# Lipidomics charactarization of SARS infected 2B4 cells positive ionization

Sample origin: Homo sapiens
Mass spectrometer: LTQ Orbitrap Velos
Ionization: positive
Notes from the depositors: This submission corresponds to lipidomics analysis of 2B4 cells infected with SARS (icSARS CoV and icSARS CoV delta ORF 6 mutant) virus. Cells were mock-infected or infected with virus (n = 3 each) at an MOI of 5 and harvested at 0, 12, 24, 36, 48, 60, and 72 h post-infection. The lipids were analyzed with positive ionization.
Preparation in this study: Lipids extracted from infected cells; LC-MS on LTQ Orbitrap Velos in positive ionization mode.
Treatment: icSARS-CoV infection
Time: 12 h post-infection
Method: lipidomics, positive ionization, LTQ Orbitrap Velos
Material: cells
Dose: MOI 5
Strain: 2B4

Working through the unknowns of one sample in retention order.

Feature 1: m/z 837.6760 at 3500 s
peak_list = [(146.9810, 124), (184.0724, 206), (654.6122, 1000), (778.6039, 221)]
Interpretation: Probably SM 42:1;O2, C47H95N2O6P, as [M+Na]+.
Annotated peaks: m/z 146.9810 C2H5NaO4P+; m/z 654.6122 C42H81NNaO2+; m/z 778.6039 C44H86NNaO6P+ (C3H9N lost)

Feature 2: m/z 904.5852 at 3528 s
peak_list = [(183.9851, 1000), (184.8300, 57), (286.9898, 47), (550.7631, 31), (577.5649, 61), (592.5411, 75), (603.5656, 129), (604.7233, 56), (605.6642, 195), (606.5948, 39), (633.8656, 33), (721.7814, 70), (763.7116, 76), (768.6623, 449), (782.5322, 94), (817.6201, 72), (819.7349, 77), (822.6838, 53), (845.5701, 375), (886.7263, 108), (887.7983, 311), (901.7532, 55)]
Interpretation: Tentative composition C47H87NO13P+.
Annotated peaks: m/z 782.5322 C43H77NO9P+; m/z 845.5701 C45H84NO11P+•

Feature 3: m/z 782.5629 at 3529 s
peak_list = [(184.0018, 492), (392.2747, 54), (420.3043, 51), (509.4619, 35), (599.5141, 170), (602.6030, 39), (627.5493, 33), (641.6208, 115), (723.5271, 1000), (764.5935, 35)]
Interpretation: A weak lead: PC 34:1, C42H82NO8P, [M+Na]+. This scan alone may not settle the call.
Annotated peaks: m/z 392.2747 C21H39NNaO4+

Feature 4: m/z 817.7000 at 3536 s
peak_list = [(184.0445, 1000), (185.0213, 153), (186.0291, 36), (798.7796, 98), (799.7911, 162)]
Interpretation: Tentative composition C47H96N2O6P+. The selected precursor is its M+2 isotope peak.

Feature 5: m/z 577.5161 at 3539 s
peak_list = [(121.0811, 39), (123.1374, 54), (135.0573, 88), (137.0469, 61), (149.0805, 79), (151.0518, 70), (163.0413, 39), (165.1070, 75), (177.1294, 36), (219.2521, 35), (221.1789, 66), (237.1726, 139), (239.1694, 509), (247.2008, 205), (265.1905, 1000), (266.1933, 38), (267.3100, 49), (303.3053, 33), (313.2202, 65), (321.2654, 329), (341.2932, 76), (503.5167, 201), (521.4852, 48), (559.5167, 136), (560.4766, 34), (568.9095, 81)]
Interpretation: Composition C37H69O4+; not identified further. This scan alone may not settle the call.

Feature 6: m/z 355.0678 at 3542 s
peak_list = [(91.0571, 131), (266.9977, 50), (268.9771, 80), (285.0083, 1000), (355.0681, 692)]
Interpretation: Reads as siloxane background ion.

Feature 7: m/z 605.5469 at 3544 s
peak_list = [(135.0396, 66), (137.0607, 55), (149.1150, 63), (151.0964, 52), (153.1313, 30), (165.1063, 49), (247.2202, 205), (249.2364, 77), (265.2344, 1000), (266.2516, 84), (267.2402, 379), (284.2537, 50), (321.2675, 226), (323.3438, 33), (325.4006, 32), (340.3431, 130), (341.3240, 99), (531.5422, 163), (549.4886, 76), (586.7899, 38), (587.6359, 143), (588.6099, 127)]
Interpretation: Composition C39H73O4+; not identified further. This scan alone may not settle the call.

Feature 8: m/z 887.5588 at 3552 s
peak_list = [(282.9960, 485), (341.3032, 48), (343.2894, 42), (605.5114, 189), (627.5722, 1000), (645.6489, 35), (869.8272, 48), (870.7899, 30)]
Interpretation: Composition C45H85NaO13P+; not identified further. This scan alone may not settle the call.

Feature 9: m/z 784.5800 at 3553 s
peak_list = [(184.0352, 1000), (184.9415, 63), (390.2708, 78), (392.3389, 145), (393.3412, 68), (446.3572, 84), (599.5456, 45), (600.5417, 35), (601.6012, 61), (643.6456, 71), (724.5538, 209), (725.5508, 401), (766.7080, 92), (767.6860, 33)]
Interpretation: A weak lead: PC 36:3, C44H82NO8P, [M+H]+.
Annotated peaks: m/z 184.0352 C4H11NO5P+

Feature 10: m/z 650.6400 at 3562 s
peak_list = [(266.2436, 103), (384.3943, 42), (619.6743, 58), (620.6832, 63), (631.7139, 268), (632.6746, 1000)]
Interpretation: Composition C42H84NO3+; not identified further. This scan alone may not settle the call. Some main peaks are unassigned, so the spectrum may be mixed.

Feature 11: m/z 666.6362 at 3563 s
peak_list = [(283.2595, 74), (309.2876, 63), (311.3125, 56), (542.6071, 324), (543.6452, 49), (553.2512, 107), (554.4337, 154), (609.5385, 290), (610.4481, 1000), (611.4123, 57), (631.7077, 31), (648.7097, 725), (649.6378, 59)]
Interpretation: Tentative composition C42H84NO4+. Some main peaks are unassigned, so the spectrum may be mixed.

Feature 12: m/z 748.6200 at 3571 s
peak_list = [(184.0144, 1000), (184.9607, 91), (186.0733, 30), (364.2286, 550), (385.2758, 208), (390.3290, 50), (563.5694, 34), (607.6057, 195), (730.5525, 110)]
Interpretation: Tentative composition C42H87NO7P+. This scan alone may not settle the call.

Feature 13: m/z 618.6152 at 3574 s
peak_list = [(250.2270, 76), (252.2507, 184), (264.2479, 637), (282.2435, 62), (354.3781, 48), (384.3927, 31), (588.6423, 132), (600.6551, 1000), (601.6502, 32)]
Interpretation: Composition C41H80NO2+; not identified further. This scan alone may not settle the call. Some main peaks are unassigned, so the spectrum may be mixed.

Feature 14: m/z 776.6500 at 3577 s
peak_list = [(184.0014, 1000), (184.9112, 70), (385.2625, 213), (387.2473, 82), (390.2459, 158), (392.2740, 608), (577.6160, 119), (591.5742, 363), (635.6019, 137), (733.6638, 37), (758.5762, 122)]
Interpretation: Tentative composition C44H91NO7P+. This scan alone may not settle the call.

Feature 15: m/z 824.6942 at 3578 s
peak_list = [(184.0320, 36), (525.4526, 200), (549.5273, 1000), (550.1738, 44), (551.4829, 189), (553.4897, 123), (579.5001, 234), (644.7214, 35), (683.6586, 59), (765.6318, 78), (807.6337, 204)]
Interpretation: Tentative composition C49H94NO8+. This scan alone may not settle the call.

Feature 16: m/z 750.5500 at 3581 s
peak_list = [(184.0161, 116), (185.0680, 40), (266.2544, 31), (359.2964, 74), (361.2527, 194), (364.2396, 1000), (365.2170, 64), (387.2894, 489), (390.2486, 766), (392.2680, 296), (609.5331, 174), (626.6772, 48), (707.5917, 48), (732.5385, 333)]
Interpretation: Mass differences fit H2O to 732.5385, C2H8NO4P to 609.5331. No formula scored well. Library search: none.

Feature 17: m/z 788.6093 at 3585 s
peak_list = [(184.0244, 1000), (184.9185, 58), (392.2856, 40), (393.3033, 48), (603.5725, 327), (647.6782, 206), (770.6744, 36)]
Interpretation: Tentative composition C44H87NO8P+. This scan alone may not settle the call.

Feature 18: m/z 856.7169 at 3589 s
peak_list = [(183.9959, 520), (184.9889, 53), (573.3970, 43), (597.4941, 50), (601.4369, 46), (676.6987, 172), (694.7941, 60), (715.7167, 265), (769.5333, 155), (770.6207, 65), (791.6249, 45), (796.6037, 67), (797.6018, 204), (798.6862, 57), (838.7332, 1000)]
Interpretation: Tentative composition C50H98NO9+. This scan alone may not settle the call. Some main peaks are unassigned, so the spectrum may be mixed.

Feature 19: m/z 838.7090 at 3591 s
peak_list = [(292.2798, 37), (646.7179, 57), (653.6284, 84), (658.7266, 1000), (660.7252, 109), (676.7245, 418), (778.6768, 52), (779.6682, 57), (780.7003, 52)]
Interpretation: Composition C50H96NO8+; not identified further. This scan alone may not settle the call.
